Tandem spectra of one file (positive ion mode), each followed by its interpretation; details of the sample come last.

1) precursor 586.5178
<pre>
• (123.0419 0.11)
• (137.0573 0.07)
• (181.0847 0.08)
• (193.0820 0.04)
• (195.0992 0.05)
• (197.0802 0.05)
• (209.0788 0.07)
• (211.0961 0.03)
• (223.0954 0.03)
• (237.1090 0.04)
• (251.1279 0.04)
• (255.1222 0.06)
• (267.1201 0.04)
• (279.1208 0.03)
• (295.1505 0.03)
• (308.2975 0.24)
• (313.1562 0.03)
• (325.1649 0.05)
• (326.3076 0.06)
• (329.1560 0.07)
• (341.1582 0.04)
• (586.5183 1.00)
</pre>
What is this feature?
Tentative composition C38H68NO3+. A better scan would help confirm this. tR 7.2 min.

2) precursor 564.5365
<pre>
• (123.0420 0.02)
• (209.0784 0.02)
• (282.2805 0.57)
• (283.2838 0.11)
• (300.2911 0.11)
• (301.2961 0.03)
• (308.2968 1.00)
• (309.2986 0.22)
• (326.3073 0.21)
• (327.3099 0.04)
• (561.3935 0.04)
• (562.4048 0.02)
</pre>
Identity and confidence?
Likely formula C36H69NO3 ([M+H]+, ion C36H70NO3+). Likely class: Fatty Acyls. (p = 0.80). tR 7.2 min.
Ranked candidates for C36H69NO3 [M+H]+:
- CCCCCCCCC=CCCCCCCCC(=O)OCCNC(=O)CCCCCCCCCCCCCCC (in silico): 0.10
- CCCCCCCCC=CCCCCCCCC(=O)NCCOC(=O)CCCCCCCCCCCCCCC (in silico): 0.09
- N-hexadecanoyl-N-(2-hydroxyethyl)octadec-9-enamide, CCCCCCCCC=CCCCCCCCC(=O)N(CCO)C(=O)CCCCCCCCCCCCCCC: 0.05
- not listed: 0.76
Peak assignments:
- 326.3073 = C20H40NO2+
- 308.2968 = C20H38NO+
- 300.2911 = C18H38NO2+
- 282.2805 = C18H36NO+

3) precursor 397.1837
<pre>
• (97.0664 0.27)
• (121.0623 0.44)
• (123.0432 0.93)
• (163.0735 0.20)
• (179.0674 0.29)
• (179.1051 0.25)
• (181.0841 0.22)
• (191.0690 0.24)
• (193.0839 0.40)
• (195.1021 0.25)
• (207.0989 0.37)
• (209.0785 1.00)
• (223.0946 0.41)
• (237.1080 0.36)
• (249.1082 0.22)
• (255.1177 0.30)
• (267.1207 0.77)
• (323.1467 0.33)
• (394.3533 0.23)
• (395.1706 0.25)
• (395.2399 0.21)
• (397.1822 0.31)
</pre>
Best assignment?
Likely formula C18H30O8 ([M+Na]+, ion C18H30NaO8+). A better scan would help confirm this. (p = 0.84). tR 7.2 min.
Peak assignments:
- 397.1822 = precursor
- 323.1467 = C15H24NaO6+ (C3H6O2 lost)
- 267.1207 = C12H20NaO5+ (C6H10O3 lost)
- 249.1082 = C12H18NaO4+ (C6H12O4 lost)
- 223.0946 = C10H16NaO4+ (C8H14O4 lost)
- 207.0989 = C10H16NaO3+ (C8H14O5 lost)
- 193.0839 = C9H14NaO3+
- 191.0690 = C9H12NaO3+
- 179.1051 = C9H16NaO2+
- 163.0735 = C8H12NaO2+
- 121.0623 = C6H10NaO+
- 97.0664 = C6H9O+

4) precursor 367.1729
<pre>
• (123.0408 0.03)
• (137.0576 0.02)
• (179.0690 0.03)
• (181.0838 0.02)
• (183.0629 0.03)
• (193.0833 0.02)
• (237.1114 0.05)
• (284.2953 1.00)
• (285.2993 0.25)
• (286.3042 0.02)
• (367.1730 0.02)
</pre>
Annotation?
Tentative composition C19H27O7+. A better scan would help confirm this. Much of the strong signal is not assigned to this ion. tR 7.1 min.

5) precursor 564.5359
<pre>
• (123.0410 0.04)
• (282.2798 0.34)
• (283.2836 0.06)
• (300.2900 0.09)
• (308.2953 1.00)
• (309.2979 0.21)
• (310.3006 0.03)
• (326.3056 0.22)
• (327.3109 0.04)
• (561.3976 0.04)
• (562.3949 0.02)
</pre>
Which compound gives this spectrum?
Likely formula C36H69NO3 ([M+H]+, ion C36H70NO3+). Likely class: Fatty Acyls. (p = 0.79). tR 7.3 min.
Ranked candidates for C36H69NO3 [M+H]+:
- CCCCCCCCC=CCCCCCCCC(=O)OCCNC(=O)CCCCCCCCCCCCCCC (in silico): 0.10
- CCCCCCCCC=CCCCCCCCC(=O)NCCOC(=O)CCCCCCCCCCCCCCC (in silico): 0.09
- N-hexadecanoyl-N-(2-hydroxyethyl)octadec-9-enamide, CCCCCCCCC=CCCCCCCCC(=O)N(CCO)C(=O)CCCCCCCCCCCCCCC: 0.05
- not listed: 0.76
Peak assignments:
- 326.3056 = C20H40NO2+
- 308.2953 = C20H38NO+
- 300.2900 = C18H38NO2+
- 282.2798 = C18H36NO+

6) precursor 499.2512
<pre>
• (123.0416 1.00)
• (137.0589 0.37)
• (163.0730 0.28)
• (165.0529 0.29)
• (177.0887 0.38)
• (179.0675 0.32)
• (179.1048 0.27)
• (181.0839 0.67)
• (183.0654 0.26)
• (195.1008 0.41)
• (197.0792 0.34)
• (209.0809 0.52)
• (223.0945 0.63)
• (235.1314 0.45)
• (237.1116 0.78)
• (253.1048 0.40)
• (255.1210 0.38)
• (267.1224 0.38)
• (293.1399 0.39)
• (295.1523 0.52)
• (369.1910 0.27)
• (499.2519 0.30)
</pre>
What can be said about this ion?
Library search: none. Tentative formulas, best first: C23H40NaO10+ 0.13. tR 7.1 min.

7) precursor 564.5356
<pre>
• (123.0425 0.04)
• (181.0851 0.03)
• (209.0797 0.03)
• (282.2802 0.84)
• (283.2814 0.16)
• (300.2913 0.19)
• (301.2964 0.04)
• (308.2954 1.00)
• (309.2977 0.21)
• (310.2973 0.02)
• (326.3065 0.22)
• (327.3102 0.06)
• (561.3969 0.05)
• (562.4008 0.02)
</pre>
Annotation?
Likely formula C36H69NO3 ([M+H]+, ion C36H70NO3+). Likely class: Fatty Acyls. (p = 0.79). tR 7.2 min.
Ranked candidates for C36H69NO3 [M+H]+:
- CCCCCCCCC=CCCCCCCCC(=O)OCCNC(=O)CCCCCCCCCCCCCCC (in silico): 0.10
- CCCCCCCCC=CCCCCCCCC(=O)NCCOC(=O)CCCCCCCCCCCCCCC (in silico): 0.09
- N-hexadecanoyl-N-(2-hydroxyethyl)octadec-9-enamide, CCCCCCCCC=CCCCCCCCC(=O)N(CCO)C(=O)CCCCCCCCCCCCCCC: 0.05
- not listed: 0.76
Peak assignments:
- 326.3065 = C20H40NO2+
- 308.2954 = C20H38NO+
- 300.2913 = C18H38NO2+
- 282.2802 = C18H36NO+

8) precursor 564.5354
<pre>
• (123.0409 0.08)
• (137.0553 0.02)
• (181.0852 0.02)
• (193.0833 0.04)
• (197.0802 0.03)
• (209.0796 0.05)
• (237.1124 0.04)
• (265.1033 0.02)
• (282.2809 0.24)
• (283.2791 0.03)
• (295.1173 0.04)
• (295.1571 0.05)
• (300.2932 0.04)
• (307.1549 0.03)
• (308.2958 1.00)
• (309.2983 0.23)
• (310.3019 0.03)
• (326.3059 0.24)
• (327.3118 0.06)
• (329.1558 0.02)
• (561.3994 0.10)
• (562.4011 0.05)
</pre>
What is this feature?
Likely formula C36H69NO3 ([M+H]+, ion C36H70NO3+). Likely class: Fatty Acyls. (p = 0.76). tR 7.3 min.
Ranked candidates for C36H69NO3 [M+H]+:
- CCCCCCCCC=CCCCCCCCC(=O)OCCNC(=O)CCCCCCCCCCCCCCC (in silico): 0.10
- CCCCCCCCC=CCCCCCCCC(=O)NCCOC(=O)CCCCCCCCCCCCCCC (in silico): 0.09
- N-hexadecanoyl-N-(2-hydroxyethyl)octadec-9-enamide, CCCCCCCCC=CCCCCCCCC(=O)N(CCO)C(=O)CCCCCCCCCCCCCCC: 0.05
- not listed: 0.76
Peak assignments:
- 326.3059 = C20H40NO2+
- 308.2958 = C20H38NO+
- 282.2809 = C18H36NO+

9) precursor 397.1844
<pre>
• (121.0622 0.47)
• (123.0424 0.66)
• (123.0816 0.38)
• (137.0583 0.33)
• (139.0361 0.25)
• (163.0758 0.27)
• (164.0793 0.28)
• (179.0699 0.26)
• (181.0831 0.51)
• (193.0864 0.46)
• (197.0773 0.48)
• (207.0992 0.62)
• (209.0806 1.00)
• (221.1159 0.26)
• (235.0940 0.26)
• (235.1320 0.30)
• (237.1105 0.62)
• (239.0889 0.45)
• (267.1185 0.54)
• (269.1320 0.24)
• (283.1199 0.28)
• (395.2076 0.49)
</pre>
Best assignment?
Likely formula C18H30O8 ([M+Na]+, ion C18H30NaO8+). A better scan would help confirm this. (p = 0.84). tR 7.1 min.
Peak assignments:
- 283.1199 = C14H19O6+ (C4H11NaO2 lost)
- 239.0889 = C10H16NaO5+ (C8H14O3 lost)
- 235.1320 = C12H20NaO3+ (C6H10O5 lost)
- 235.0940 = C11H16NaO4+ (C7H14O4 lost)
- 207.0992 = C10H16NaO3+ (C8H14O5 lost)
- 193.0864 = C11H13O3+
- 163.0758 = C10H11O2+
- 139.0361 = C5H8NaO3+
- 123.0816 = C8H11O+
- 121.0622 = C6H10NaO+

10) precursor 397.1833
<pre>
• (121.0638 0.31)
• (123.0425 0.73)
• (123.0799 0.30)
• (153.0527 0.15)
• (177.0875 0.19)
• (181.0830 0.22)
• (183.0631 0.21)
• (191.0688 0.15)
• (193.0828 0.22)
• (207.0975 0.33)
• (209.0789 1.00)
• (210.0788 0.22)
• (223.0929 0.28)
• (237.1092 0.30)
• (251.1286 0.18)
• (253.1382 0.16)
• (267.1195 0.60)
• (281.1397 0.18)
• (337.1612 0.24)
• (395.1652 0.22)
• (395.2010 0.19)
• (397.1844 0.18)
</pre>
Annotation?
Tentative composition C20H29O8+. A better scan would help confirm this. Much of the strong signal is not assigned to this ion. tR 7.2 min.

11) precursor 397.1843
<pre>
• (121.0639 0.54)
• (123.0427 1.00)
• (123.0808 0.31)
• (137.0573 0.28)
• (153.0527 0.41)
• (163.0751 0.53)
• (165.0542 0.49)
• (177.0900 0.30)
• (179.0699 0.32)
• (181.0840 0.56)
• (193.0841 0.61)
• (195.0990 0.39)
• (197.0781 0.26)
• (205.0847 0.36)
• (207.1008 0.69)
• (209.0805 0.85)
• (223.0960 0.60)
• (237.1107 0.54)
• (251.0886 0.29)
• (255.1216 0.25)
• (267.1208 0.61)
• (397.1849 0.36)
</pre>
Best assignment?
Likely formula C18H30O8 ([M+Na]+, ion C18H30NaO8+). A better scan would help confirm this. (p = 0.84). tR 7.3 min.
Peak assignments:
- 397.1849 = precursor
- 267.1208 = C12H20NaO5+ (C6H10O3 lost)
- 251.0886 = C11H16NaO5+ (C7H14O3 lost)
- 193.0841 = C9H14NaO3+
- 153.0527 = C6H10NaO3+
- 123.0808 = C8H11O+

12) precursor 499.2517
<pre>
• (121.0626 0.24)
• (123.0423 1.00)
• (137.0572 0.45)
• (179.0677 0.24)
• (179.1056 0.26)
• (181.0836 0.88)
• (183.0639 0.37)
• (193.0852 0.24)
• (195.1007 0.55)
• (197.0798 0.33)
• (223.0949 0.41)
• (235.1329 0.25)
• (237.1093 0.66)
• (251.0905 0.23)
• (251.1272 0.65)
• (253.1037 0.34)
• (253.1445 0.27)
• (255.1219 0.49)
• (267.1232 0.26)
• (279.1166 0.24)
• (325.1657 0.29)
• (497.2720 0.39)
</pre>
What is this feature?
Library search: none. Tentative formulas, best first: C23H40NaO10+ 0.11. tR 7.2 min.

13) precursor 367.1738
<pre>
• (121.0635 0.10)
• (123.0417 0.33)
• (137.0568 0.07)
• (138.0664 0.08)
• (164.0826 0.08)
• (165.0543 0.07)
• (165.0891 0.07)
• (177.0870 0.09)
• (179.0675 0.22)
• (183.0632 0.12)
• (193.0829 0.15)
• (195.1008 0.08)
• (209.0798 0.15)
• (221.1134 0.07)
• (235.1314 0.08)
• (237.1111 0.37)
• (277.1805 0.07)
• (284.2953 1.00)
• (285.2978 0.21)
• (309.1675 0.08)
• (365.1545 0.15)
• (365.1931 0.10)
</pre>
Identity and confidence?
Tentative composition C19H27O7+. A better scan would help confirm this. Much of the strong signal is not assigned to this ion. tR 7.2 min.

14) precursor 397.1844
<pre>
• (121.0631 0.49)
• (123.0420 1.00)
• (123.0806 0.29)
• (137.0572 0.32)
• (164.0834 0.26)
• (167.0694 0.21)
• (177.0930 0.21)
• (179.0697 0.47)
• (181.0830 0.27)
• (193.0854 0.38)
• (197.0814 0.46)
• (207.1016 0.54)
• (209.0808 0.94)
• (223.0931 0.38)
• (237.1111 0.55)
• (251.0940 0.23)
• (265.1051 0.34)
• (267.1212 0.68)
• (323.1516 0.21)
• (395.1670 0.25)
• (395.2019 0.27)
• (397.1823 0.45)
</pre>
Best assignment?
Likely formula C18H30O8 ([M+Na]+, ion C18H30NaO8+). (p = 0.84). tR 7.0 min.
Peak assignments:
- 397.1823 = precursor
- 323.1516 = C17H23O6+ (CH7NaO2 lost)
- 265.1051 = C12H18NaO5+ (C6H12O3 lost)
- 223.0931 = C10H16NaO4+ (C8H14O4 lost)
- 177.0930 = C11H13O2+
- 123.0806 = C8H11O+
- 121.0631 = C6H10NaO+

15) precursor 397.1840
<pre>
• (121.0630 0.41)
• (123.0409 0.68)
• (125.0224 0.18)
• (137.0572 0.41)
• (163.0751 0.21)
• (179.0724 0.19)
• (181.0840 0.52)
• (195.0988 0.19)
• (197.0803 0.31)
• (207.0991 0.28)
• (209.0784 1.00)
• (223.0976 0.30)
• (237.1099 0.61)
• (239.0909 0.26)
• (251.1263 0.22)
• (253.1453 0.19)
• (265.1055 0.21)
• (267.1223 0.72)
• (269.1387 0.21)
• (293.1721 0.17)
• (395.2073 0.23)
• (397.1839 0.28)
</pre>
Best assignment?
Likely formula C18H30O8 ([M+Na]+, ion C18H30NaO8+). A better scan would help confirm this. (p = 0.84). tR 7.3 min.
Peak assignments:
- 397.1839 = precursor
- 293.1721 = C15H26NaO4+ (C3H4O4 lost)
- 265.1055 = C12H18NaO5+ (C6H12O3 lost)
- 253.1453 = C14H21O4+ (C4H9NaO4 lost)
- 251.1263 = C12H20NaO4+ (C6H10O4 lost)
- 223.0976 = C12H15O4+ (C6H15NaO4 lost)
- 207.0991 = C10H16NaO3+ (C8H14O5 lost)
- 121.0630 = C6H10NaO+

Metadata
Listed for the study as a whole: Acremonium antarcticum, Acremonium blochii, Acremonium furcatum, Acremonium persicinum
Acquired on: impact HD
Preparation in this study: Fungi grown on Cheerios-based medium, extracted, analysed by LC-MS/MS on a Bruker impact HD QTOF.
Method: LC-MS/MS, Bruker impact HD
Medium: Cheerios-based medium
Data set: Metabolomic fungi samples grown on a Cheerios-based medium
